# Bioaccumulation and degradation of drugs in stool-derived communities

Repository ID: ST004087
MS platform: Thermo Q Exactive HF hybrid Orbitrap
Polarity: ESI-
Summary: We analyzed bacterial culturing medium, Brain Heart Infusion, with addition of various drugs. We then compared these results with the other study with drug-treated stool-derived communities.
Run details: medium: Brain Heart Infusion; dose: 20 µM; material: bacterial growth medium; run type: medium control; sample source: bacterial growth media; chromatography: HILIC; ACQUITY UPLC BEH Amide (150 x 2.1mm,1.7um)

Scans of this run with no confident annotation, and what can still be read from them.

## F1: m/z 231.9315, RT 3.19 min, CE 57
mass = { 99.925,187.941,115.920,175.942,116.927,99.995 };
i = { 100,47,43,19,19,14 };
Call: Reads as inorganic or metal-containing ion. Confidence 0.80.

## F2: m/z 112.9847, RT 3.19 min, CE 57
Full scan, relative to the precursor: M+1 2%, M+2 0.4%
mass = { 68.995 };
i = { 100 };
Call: Tentatively Trifluoroacetic acid, O=C(O)C(F)(F)F (C2HF3O2, [M-H]-). Confidence 0.60.
Ranked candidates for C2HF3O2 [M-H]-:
- Trifluoroacetic acid, O=C(O)C(F)(F)F (0.60)
- other (0.40)
Peaks:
- m/z 68.995 CF3- loss of CO2

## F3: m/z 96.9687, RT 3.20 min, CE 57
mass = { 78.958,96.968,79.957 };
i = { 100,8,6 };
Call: Best ion formula, uncertain: CH2ClO3-. This scan alone may not settle the call. Confidence 0.79.
Peaks:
- m/z 96.968 precursor
- m/z 78.958 CClO2- loss of H2O

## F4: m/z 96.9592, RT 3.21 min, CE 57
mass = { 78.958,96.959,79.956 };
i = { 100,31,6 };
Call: Reads as inorganic or metal-containing ion. Confidence 0.65. The spectrum may be mixed.

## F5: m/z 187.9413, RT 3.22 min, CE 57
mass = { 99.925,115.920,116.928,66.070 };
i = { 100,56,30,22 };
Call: Reads as inorganic or metal-containing ion. Confidence 0.80.

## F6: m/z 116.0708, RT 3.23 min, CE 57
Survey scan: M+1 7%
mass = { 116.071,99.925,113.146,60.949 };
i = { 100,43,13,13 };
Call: Best ion formula, uncertain: C5H10NO2-.

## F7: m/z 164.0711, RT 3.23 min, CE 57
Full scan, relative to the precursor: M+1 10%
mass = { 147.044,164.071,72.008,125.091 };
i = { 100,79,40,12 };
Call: Likely formula C9H11NO2 ([M-H]-, ion C9H10NO2-). Confidence 0.83.
Ranked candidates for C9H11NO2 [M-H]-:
- Phenylalanine, NC(Cc1ccccc1)C(=O)O (0.30)
- other (0.70)
Peaks:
- m/z 164.071 precursor
- m/z 147.044 C9H7O2- loss of NH3
- m/z 72.008 C2H2NO2- loss of C7H8

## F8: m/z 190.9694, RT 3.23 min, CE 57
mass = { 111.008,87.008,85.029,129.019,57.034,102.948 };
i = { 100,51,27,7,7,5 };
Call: No confident match or formula. The spectrum may be mixed.

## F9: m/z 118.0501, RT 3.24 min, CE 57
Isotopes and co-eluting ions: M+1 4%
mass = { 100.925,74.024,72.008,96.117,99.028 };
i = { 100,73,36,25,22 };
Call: Likely formula C4H9NO3 ([M-H]-, ion C4H8NO3-).

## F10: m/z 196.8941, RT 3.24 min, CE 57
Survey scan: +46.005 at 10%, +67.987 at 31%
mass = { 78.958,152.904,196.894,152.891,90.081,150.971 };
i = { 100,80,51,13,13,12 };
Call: Reads as inorganic or metal-containing ion. This scan alone may not settle the call. Confidence 0.78.

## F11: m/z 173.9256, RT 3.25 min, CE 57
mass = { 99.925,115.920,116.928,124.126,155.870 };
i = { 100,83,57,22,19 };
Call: Reads as metal adduct ion. Confidence 0.86.

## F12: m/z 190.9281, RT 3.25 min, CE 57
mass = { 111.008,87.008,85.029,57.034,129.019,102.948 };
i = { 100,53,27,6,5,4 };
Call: Reads as inorganic or metal-containing ion. This scan alone may not settle the call. Confidence 0.78. The spectrum may be mixed.

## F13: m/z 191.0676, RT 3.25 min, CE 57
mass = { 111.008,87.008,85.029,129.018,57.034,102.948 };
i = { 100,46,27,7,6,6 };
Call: Best ion formula, uncertain: C6H11N2O5-. Confidence 0.80. The spectrum may be mixed.
Peaks:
- m/z 129.018 C5H5O4- loss of CH6N2O
- m/z 111.008 C5H3O3- loss of CH8N2O2
- m/z 87.008 C3H3O3-
- m/z 85.029 C4H5O2-
- m/z 57.034 C3H5O-

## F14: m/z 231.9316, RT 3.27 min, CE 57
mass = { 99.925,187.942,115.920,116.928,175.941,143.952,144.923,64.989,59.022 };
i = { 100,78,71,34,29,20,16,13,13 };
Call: Reads as inorganic or metal-containing ion. Confidence 0.80.

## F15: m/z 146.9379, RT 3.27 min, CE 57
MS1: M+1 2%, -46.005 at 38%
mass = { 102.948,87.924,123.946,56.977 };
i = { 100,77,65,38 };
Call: Reads as iron adduct ion (FeC2H3O4-). Confidence 0.96.

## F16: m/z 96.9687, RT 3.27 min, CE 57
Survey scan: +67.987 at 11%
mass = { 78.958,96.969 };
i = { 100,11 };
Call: Best ion formula, uncertain: CH2ClO3-. This scan alone may not settle the call. Confidence 0.79.
Peaks:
- m/z 96.969 precursor
- m/z 78.958 CClO2- loss of H2O

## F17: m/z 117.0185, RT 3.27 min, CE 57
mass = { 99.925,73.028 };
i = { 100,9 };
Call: The ion is C4H5O4-. This scan alone may not settle the call. The spectrum may be mixed.

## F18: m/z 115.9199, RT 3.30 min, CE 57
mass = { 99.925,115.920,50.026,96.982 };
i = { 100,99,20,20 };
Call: Reads as inorganic or metal-containing ion. This scan alone may not settle the call. Confidence 0.78. The spectrum may be mixed.

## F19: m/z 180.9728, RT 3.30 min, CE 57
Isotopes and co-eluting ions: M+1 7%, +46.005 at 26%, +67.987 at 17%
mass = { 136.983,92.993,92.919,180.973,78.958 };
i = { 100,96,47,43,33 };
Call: Reads as inorganic or metal-containing ion. Confidence 0.80.

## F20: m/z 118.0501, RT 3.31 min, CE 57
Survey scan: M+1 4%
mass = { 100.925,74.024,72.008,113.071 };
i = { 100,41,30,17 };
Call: The ion is C4H8NO3-.

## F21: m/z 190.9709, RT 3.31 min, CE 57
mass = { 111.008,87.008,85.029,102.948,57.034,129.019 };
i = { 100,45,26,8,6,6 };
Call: Unknown. The spectrum may be mixed.

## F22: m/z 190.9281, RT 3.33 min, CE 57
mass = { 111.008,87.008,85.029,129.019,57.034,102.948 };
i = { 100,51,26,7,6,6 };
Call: Reads as inorganic or metal-containing ion. This scan alone may not settle the call. Confidence 0.78. The spectrum may be mixed.

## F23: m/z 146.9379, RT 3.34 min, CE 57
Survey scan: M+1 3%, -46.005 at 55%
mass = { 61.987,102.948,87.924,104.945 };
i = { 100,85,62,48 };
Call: Reads as inorganic or metal-containing ion. Confidence 0.80.

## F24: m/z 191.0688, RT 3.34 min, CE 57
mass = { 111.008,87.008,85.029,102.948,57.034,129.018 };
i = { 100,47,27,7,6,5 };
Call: Best ion formula, uncertain: C6H11N2O5-. Confidence 0.80. The spectrum may be mixed.
Peaks:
- m/z 129.018 C5H5O4- loss of CH6N2O
- m/z 111.008 C5H3O3- loss of CH8N2O2
- m/z 87.008 C3H3O3-
- m/z 85.029 C4H5O2-
- m/z 57.034 C3H5O-

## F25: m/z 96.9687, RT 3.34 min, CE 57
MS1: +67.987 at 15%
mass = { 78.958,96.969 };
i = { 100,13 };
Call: Best ion formula, uncertain: CH2ClO3-. This scan alone may not settle the call. Confidence 0.79.
Peaks:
- m/z 96.969 precursor
- m/z 78.958 CClO2- loss of H2O

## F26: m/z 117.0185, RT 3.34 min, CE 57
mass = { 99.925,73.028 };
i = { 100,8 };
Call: Best ion formula, uncertain: C4H5O4-. The spectrum may be mixed.

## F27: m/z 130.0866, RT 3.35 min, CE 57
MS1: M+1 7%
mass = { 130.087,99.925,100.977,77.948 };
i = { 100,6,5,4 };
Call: Best ion formula, uncertain: C6H12NO2-.

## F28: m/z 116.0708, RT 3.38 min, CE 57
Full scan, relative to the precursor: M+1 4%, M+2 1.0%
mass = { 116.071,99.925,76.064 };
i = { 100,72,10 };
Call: The ion is C5H10NO2-. This scan alone may not settle the call.

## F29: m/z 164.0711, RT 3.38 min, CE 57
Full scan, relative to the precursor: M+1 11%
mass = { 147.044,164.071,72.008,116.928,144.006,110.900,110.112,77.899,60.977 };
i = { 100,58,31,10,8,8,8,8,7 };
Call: Likely formula C9H11NO2 ([M-H]-, ion C9H10NO2-). This scan alone may not settle the call. Confidence 0.91.
Ranked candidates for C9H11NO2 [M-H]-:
- Phenylalanine, NC(Cc1ccccc1)C(=O)O (0.13)
- other (0.87)
Peaks:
- m/z 164.071 precursor
- m/z 147.044 C9H7O2- loss of NH3
- m/z 72.008 C2H2NO2- loss of C7H8
